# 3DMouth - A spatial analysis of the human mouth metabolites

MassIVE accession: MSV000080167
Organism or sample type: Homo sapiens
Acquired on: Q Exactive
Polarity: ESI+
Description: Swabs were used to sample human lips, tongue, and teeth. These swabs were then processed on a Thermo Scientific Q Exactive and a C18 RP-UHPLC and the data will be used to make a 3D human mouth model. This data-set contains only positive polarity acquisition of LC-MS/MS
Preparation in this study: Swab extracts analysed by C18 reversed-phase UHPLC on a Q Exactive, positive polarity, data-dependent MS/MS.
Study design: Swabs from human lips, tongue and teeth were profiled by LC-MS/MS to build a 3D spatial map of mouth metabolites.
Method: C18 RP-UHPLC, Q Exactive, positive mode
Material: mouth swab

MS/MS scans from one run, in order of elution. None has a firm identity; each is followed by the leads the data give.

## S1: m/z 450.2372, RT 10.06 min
MAIN PEAKS (20-100%) at m/z 155.0702 [C8H11O3+],173.0808 [C8H13O4+],433.2065 [C20H33O10+ loss of NH3].
OTHER PEAKS (0-20%) at m/z 83.0507 [C5H7O+],111.0444 [C6H7O2+],129.0561,156.0759,217.1071 [C10H17O5+],389.1803 [C18H29O9+ loss of C2H7NO],434.2088.
Result: [M+NH4]+ of C20H32O10, probably 1,4,7,14,17,20-hexaoxacyclohexacosane-8,13,21,26-tetrone, O=C1CCCCC(=O)OCCOCCOC(=O)CCCCC(=O)OCCOCCO1. Likely class: Carboxylic acids and derivatives.
Possible structures for C20H32O10 [M+NH4]+ (probability): 1,4,7,14,17,20-hexaoxacyclohexacosane-8,13,21,26-tetrone, O=C1CCCCC(=O)OCCOCCOC(=O)CCCCC(=O)OCCOCCO1 (0.74) | none of these (0.26)

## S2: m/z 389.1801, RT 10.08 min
MAIN PEAKS (20-100%) at m/z 149.0233 [C8H5O3+],155.0702 [C8H11O3+],173.0808 [C8H13O4+],389.1801 [C18H29O9+ precursor].
OTHER PEAKS (0-20%) at m/z 83.0497 [C5H7O+],111.0444 [C6H7O2+],127.0771 [C7H11O2+],129.0563 [C6H9O3+],156.0738,167.0342 [C8H7O4+],199.0994,217.1068 [C10H17O5+],261.1373,345.1371,345.1622.
Result: [M+H]+ of C18H28O9; best candidate, uncertain: 1,4,7,14,17-pentaoxacyclotricosane-8,13,18,23-tetrone, O=C1CCCCC(=O)OCCOC(=O)CCCCC(=O)OCCOCCO1.
Possible structures for C18H28O9 [M+H]+ (probability): 1,4,7,14,17-pentaoxacyclotricosane-8,13,18,23-tetrone, O=C1CCCCC(=O)OCCOC(=O)CCCCC(=O)OCCOCCO1 (0.65) | none of these (0.35)

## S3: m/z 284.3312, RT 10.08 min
MAIN PEAKS (20-100%) at m/z 186.2216 [C12H28N+ loss of C7H14],284.3306 [C19H42N+ precursor].
OTHER PEAKS (0-20%) at m/z 99.0819,102.1293 [C6H16N+],110.0719,116.9737,134.0728,149.0831,161.0845,163.0998,172.2084,187.2280,198.2235 [C13H28N+ loss of C6H14],200.2398,202.1116,233.8997,238.8826,261.8989.
Result: Tentative composition C19H42N+. A better scan would help confirm this.

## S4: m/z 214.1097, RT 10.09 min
MAIN PEAKS (20-100%) at m/z 99.0808,116.1436,132.0556 [C7H6N3+ loss of C4H6N2],134.0730 [C7H8N3+ loss of C4H4N2],146.0731 [C8H8N3+ loss of C3H4N2],147.0683 [C7H7N4+ loss of C4H5N],173.0820 [C9H9N4+ loss of C2H3N],174.0789 [C8H8N5+ loss of C3H4],174.0921,175.0998 [C9H11N4+ loss of C2HN],214.1085 [C11H12N5+ precursor].
OTHER PEAKS (0-20%) at m/z 81.0461 [C4H5N2+],122.0728 [C6H8N3+ loss of C5H4N2],133.0650,148.0888 [C8H10N3+ loss of C3H2N2],176.1055,187.0979 [C10H11N4+ loss of HCN],188.0955 [C9H10N5+ loss of C2H2].
Result: Composition C11H12N5+; not identified further. A better scan would help confirm this.

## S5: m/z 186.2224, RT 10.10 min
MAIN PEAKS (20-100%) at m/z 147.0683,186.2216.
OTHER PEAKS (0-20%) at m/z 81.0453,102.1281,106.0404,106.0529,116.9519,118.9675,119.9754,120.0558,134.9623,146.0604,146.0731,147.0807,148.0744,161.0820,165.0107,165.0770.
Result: Tentative composition C12H28N+. Possibly formed in the source.

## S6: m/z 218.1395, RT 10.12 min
MAIN PEAKS (20-100%) at m/z 109.0776,110.0716,112.0873,122.0714,134.0730,136.0869,137.0822 [C5H13O4+ loss of C5H7N],155.0702 [C8H11O3+ loss of C2H9NO],161.0819 [C7H13O4+ loss of C3H7N],172.1332 [C9H18NO2+ loss of CH2O2],173.0839,175.0979 [C8H15O4+ loss of C2H5N],176.0957,177.1136 [C8H17O4+ loss of C2H3N],178.1084 [C7H16NO4+ loss of C3H4],179.0927,202.1116,218.1393 [C10H20NO4+ precursor].
Result: Tentative composition C10H20NO4+.

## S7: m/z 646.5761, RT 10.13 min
MAIN PEAKS (20-100%) at m/z 200.2372 [C13H30N+].
OTHER PEAKS (0-20%) at m/z 147.1189,186.9606,201.2433.
Result: Tentative composition C41H76NO4+. A better scan would help confirm this.

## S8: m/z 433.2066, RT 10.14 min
MAIN PEAKS (20-100%) at m/z 155.0703 [C8H11O3+],173.0809 [C8H13O4+],433.2068 [C20H33O10+ precursor].
OTHER PEAKS (0-20%) at m/z 83.0497 [C5H7O+],111.0443 [C6H7O2+],127.0754 [C7H11O2+],129.0547 [C6H9O3+],156.0736,217.1070 [C10H17O5+],389.1801 [C18H29O9+ loss of C2H4O].
Result: [M+H]+ of C20H32O10; best candidate, uncertain: 1,4,7,14,17,20-hexaoxacyclohexacosane-8,13,21,26-tetrone, O=C1CCCCC(=O)OCCOCCOC(=O)CCCCC(=O)OCCOCCO1.
Possible structures for C20H32O10 [M+H]+ (probability): 1,4,7,14,17,20-hexaoxacyclohexacosane-8,13,21,26-tetrone, O=C1CCCCC(=O)OCCOCCOC(=O)CCCCC(=O)OCCOCCO1 (0.67) | none of these (0.33)
